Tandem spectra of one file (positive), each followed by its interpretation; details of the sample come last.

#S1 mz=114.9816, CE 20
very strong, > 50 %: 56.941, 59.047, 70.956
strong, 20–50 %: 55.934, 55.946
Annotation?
Likely inorganic or metal-containing ion. Confidence 0.80. Eluted at 1323 s.

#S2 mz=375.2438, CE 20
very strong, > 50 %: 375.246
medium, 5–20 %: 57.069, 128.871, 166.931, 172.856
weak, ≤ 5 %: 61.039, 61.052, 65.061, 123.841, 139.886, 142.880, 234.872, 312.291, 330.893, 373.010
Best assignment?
Best ion formula, uncertain: C21H36NaO4+. Another ion of the same compound would help confirm this. Eluted at 1323 s.

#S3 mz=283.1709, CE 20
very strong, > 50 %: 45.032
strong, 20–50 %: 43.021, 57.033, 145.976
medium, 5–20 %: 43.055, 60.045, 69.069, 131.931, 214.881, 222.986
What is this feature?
By mass alone: 69.069 C5H9+, 60.045 C2H6NO+, 57.033 C3H5O+, 45.032 C2H5O+, 43.055 C3H7+. Eluted at 1323 s.

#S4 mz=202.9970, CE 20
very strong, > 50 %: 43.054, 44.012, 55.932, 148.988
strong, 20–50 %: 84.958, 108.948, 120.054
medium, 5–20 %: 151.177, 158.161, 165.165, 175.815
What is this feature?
Likely inorganic or metal-containing ion. This scan alone may not settle the call. Confidence 0.78. Eluted at 1323 s.

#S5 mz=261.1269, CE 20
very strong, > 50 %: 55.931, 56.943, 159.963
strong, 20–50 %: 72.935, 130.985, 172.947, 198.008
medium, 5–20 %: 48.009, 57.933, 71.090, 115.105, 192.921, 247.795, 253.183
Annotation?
Best ion formula, uncertain: C10H22NaO6+. Another ion of the same compound would help confirm this. Some main peaks are unassigned, so the spectrum may be mixed. Eluted at 1323 s.

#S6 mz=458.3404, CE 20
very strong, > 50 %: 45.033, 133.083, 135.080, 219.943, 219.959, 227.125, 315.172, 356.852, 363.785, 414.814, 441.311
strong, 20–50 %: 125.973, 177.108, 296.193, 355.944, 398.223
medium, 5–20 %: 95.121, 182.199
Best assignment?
Neutral losses: NH3 to 441.311. By mass alone: 45.033 C2H5O+. Eluted at 1323 s.

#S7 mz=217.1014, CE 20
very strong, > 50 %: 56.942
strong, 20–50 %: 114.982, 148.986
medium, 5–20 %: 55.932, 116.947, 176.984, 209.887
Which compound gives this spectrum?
Likely inorganic or metal-containing ion. This scan alone may not settle the call. Confidence 0.78. Eluted at 1323 s.

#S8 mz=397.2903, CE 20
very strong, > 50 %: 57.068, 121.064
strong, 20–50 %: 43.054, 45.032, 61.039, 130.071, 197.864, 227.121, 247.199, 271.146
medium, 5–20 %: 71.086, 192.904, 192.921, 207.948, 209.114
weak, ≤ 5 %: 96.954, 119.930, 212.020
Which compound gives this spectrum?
Best ion formula, uncertain: C23H41O5+. This scan alone may not settle the call. Some main peaks are unassigned, so the spectrum may be mixed. Eluted at 1324 s.

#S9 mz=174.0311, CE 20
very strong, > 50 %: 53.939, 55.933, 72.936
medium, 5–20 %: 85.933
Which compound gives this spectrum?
Best ion formula, uncertain: C5H8N3O2S+. Some main peaks are unassigned, so the spectrum may be mixed. Eluted at 1324 s.

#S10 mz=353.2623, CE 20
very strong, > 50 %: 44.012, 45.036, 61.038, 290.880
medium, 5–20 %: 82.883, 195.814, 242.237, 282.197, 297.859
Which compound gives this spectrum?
Best ion formula, uncertain: C21H37O4+. Another ion of the same compound would help confirm this. Some main peaks are unassigned, so the spectrum may be mixed. Eluted at 1324 s.

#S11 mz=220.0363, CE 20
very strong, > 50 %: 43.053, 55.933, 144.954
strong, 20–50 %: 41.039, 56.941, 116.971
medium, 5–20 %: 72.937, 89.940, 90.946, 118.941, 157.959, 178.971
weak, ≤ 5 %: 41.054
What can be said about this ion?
Likely inorganic or metal-containing ion. Confidence 0.80. Eluted at 1324 s.

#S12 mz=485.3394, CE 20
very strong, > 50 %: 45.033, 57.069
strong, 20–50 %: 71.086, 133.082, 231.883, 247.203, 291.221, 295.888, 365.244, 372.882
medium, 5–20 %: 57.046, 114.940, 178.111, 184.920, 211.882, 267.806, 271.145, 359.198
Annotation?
By mass alone: 71.086 C5H11+, 57.069 C4H9+, 57.046 C2H5N2+, 45.033 C2H5O+. Eluted at 1324 s.

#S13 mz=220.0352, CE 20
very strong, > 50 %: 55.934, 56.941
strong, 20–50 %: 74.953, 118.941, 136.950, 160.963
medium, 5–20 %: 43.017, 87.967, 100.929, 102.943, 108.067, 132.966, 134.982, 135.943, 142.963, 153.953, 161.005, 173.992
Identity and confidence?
Likely inorganic or metal-containing ion. Confidence 0.65. Eluted at 1325 s.

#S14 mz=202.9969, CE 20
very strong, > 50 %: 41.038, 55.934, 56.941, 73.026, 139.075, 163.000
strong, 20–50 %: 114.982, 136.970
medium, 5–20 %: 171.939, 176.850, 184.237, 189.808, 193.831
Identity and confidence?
Likely inorganic or metal-containing ion. This scan alone may not settle the call. Confidence 0.78. Eluted at 1325 s.

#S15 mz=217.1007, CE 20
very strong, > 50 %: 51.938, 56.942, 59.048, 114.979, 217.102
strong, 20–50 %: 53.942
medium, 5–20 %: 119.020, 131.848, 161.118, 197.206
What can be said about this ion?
Likely inorganic or metal-containing ion. This scan alone may not settle the call. Confidence 0.77. Eluted at 1325 s.

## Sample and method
Organism: Homo sapiens
Instrument: Bruker TIMS tof MS
Preparation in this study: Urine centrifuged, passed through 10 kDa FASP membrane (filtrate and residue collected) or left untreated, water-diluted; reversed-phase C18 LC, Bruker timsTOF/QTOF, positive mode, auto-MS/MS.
Extract: untreated raw urine
Material: urine
Run details: factor: Metabolite peak Area; sample source: Urine; chromatography: Reversed phase; Bruker Intensity Solo 1.8 C18-2 (2.1 × 100 mm 1.8 μm 90 Å)
Data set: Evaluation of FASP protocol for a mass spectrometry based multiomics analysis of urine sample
